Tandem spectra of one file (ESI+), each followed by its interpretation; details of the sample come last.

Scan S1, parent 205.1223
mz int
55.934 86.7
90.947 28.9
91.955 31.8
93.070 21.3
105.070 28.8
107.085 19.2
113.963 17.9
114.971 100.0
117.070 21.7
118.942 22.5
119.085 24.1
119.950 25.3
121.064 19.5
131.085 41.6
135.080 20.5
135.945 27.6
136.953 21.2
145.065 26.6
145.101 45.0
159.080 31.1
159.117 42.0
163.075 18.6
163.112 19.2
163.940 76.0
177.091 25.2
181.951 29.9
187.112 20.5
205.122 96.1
Ion formula C13H17O2+; adduct and structure open. RT = 902 s.
Peaks:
  93.070: C7H9+
  105.070: C8H9+
  107.085: C8H11+ loss of C5H6O2
  117.070: C9H9+ loss of C4H8O2
  119.085: C9H11+ loss of C4H6O2
  121.064: C8H9O+ loss of C5H8O
  131.085: C10H11+ loss of C3H6O2
  135.080: C9H11O+ loss of C4H6O
  145.065: C10H9O+ loss of C3H8O
  145.101: C11H13+ loss of C2H4O2
  159.080: C11H11O+ loss of C2H6O
  159.117: C12H15+ loss of CH2O2
  163.075: C10H11O2+ loss of C3H6
  163.112: C11H15O+ loss of C2H2O
  177.091: C11H13O2+ loss of C2H4
  187.112: C13H15O+ loss of H2O
  205.122: C13H17O2+ precursor

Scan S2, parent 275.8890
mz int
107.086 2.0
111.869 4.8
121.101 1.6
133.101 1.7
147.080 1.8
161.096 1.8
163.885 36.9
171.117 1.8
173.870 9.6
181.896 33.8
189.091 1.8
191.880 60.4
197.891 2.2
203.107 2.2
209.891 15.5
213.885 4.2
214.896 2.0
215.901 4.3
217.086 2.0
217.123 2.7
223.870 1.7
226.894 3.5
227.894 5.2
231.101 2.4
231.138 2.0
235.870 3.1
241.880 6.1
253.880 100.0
Reads as inorganic or metal-containing ion. RT = 904 s

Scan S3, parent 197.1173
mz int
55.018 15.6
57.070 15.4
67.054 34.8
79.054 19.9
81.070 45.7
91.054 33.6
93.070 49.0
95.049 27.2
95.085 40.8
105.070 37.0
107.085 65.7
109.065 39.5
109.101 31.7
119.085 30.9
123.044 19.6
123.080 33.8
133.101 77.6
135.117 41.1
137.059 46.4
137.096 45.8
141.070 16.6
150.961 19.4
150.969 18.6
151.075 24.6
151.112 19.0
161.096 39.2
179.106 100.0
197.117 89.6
[M+H]+ of C11H16O3; best candidate, uncertain: Loliolide, CC1(C)CC(O)CC2(C)OC(=O)C=C12. Likely class: Benzofurans. RT = 894 s.
Peaks:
  55.018: C3H3O+
  57.070: C4H9+
  67.054: C5H7+
  79.054: C6H7+
  81.070: C6H9+
  91.054: C7H7+
  93.070: C7H9+
  95.049: C6H7O+
  95.085: C7H11+
  105.070: C8H9+ loss of C3H8O3
  107.085: C8H11+ loss of C3H6O3
  109.065: C7H9O+ loss of C4H8O2
  109.101: C8H13+ loss of C3H4O3
  119.085: C9H11+ loss of C2H6O3
  123.044: C7H7O2+ loss of C4H10O
  123.080: C8H11O+ loss of C3H6O2
  133.101: C10H13+ loss of CH2O2 + H2O
  135.117: C10H15+ loss of CH2O3
  137.059: C8H9O2+ loss of C3H8O
  137.096: C9H13O+ loss of C2H4O2
  151.075: C9H11O2+ loss of C2H6O
  151.112: C10H15O+ loss of CH2O2
  161.096: C11H13O+ loss of 2 H2O
  179.106: C11H15O2+ loss of H2O
  197.117: C11H17O3+ precursor
Chance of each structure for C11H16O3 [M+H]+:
  Loliolide, CC1(C)CC(O)CC2(C)OC(=O)C=C12: 0.65
  none of these: 0.35

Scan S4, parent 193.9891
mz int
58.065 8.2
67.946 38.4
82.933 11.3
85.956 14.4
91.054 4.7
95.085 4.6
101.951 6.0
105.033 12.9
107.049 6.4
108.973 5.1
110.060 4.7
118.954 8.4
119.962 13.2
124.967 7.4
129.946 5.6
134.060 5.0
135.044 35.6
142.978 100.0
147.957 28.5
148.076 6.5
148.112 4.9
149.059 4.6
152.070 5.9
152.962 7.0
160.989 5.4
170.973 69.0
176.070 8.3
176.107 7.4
Not annotated. RT = 897 s

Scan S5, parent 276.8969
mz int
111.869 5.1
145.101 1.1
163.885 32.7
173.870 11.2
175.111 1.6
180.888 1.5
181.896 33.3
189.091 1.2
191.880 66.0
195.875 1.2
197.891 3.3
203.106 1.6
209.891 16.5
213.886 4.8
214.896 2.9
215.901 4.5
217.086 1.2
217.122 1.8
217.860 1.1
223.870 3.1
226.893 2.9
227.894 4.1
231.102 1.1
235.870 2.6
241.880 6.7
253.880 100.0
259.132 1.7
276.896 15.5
Reads as inorganic or metal-containing ion. RT = 893 s

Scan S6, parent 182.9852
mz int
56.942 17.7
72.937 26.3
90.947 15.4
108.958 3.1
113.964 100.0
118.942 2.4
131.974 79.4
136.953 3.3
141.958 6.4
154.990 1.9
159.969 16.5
Reads as inorganic or metal-containing ion. RT = 897 s

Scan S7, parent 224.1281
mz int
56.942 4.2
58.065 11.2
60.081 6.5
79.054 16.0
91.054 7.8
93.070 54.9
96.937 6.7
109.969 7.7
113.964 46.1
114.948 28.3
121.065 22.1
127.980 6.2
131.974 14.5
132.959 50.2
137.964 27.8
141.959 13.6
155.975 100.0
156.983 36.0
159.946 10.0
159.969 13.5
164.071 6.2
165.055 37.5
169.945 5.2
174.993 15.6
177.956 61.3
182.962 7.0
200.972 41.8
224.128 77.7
Ion formula probably C12H18NO3+. A better scan would help confirm this. Some main peaks are unassigned, so the spectrum may be mixed. RT = 900 s

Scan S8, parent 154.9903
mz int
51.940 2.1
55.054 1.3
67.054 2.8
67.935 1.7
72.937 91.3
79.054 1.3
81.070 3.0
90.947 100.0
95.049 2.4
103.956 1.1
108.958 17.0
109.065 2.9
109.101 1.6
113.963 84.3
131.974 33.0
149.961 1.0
Reads as inorganic or metal-containing ion. RT = 896 s

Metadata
Acquired on: Orbitrap Fusion Lumos
This injection: method: positive mode, MS2, Orbitrap Fusion Lumos; material: marine dissolved organic matter
Data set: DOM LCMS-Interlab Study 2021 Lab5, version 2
